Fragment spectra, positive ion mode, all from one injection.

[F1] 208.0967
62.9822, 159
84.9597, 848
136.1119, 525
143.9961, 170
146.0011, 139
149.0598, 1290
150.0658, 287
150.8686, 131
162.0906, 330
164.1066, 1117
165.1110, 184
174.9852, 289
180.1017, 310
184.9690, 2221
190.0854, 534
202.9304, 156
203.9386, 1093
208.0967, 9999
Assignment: Composition C11H14NO3+; not identified further. Retention time: 0.4 min.

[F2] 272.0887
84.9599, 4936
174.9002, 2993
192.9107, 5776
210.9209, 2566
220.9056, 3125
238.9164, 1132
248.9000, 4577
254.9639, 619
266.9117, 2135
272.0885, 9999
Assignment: Likely inorganic or metal-containing ion. Confidence 0.80. Retention time: 1.0 min.

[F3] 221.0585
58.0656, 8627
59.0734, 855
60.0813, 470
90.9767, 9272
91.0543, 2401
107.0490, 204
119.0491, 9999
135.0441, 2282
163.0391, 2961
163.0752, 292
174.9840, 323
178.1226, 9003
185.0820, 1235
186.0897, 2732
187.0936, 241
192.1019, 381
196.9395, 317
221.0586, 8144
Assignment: Best ion formula, uncertain: C10H10ClN4+. The call may need more than this one scan. Retention time: 1.3 min.

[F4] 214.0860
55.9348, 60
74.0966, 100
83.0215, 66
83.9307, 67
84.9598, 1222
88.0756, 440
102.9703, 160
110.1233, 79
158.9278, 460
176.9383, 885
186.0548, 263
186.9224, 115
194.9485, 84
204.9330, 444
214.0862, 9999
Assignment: Best ion formula, uncertain: C13H12NO2+. Another ion of the same compound would help confirm this. Retention time: 1.6 min.

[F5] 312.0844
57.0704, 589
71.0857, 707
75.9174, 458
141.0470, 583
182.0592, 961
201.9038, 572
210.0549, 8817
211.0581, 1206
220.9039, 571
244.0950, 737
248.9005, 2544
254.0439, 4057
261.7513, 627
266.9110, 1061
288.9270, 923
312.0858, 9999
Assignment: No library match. Candidate ion formulas, none certain: C15H13F3NO3+ 0.24. Fragments with one fitting formula: 71.0857 C5H11+, 57.0704 C4H9+. Retention time: 1.6 min.

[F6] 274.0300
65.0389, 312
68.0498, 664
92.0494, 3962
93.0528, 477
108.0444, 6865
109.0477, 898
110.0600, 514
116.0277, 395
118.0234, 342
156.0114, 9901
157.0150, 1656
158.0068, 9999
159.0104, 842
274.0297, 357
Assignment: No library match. No formula scored well. Fragments with one fitting formula: 92.0494 C6H6N+, 68.0498 C4H6N+. Retention time: 2.3 min.

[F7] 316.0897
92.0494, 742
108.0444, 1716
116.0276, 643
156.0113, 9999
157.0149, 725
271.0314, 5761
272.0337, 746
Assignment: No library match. Candidate ion formulas, none certain: C13H13F3N3O3+ 0.18. Neutral losses: C2H7N to 271.0314. Fragments with one fitting formula: 92.0494 C6H6N+. Retention time: 2.3 min.

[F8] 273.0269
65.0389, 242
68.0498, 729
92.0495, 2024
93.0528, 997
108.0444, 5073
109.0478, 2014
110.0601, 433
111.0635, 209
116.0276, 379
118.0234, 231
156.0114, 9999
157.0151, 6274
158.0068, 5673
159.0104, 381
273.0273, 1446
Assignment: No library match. No formula scored well. Fragments with one fitting formula: 92.0495 C6H6N+, 68.0498 C4H6N+. Retention time: 2.3 min.

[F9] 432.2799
87.0443, 497 C4H7O2+
89.0598, 9999 C4H9O2+ from *CCOCCO
90.0632, 377
133.0859, 6469 C6H13O3+ from *CCOCCOCCO
134.0892, 537
177.1121, 1667 C8H17O4+ from *CCOCCOCCOCCO
221.1381, 263
415.2545, 1360 C18H39O10+ (loss of NH3)
416.2564, 338
Assignment: Likely Nonaethylene glycol, OCCOCCOCCOCCOCCOCCOCCOCCOCCO (C18H38O10, [M+NH4]+). Likely class: Organooxygen compounds. Confidence 0.88. Retention time: 2.3 min.
Possible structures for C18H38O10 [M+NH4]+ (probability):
Nonaethylene glycol, OCCOCCOCCOCCOCCOCCOCCOCCOCCO 0.88
other 0.12

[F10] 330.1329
59.0609, 339
80.9478, 221
124.0873, 264
198.0911, 3642 C13H12NO+
199.0943, 420
207.1247, 225
240.1018, 9999 C15H14NO2+ (loss of C3H6O3)
241.1048, 1600
286.1113, 303
286.1433, 9018 C17H20NO3+ (loss of CO2)
287.1467, 2040
312.1227, 258
330.1329, 1905 precursor
Assignment: C18H20NO5+; most likely C18H19NO5 as [M+H]+. No structure assigned. Confidence 0.72. Retention time: 2.3 min.

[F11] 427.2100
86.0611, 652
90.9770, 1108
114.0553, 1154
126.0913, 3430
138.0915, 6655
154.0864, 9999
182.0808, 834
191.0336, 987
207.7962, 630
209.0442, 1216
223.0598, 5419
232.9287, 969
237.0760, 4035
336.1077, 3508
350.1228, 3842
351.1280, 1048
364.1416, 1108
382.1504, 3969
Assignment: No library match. No formula scored well. Fragments with one fitting formula: 114.0553 C5H8NO2+, 86.0611 C4H8NO+. Retention time: 2.9 min.

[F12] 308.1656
58.0656, 9999 C3H8N+
70.8861, 355
126.1280, 795 C8H16N+
Assignment: Best ion formula, uncertain: C20H22NO2+. A better scan would help confirm this. Confidence 0.86. Retention time: 3.2 min.

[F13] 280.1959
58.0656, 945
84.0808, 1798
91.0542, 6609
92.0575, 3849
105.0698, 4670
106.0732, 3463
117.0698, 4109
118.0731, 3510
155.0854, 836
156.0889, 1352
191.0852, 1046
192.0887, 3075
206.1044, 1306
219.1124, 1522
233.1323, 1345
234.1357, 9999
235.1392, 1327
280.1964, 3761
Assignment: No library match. No formula scored well. Fragments with one fitting formula: 58.0656 C3H8N+. Retention time: 3.8 min.

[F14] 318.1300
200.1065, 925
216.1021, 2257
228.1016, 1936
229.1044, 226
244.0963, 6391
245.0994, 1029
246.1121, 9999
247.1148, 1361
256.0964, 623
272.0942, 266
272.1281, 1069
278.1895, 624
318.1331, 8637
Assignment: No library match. No formula scored well. Retention time: 3.9 min.

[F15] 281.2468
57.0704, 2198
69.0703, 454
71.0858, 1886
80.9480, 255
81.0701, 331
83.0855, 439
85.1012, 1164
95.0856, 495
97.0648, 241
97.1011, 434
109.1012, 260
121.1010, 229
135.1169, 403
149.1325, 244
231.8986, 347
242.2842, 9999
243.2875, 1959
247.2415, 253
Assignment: Composition C18H33O2+; not identified further. Much of the strong signal is not assigned to this ion. Retention time: 5.4 min.

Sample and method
MS platform: Q Exactive
Preparation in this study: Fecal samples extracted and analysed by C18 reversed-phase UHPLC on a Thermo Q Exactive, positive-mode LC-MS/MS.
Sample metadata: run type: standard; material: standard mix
Study: ONR MouseStudy
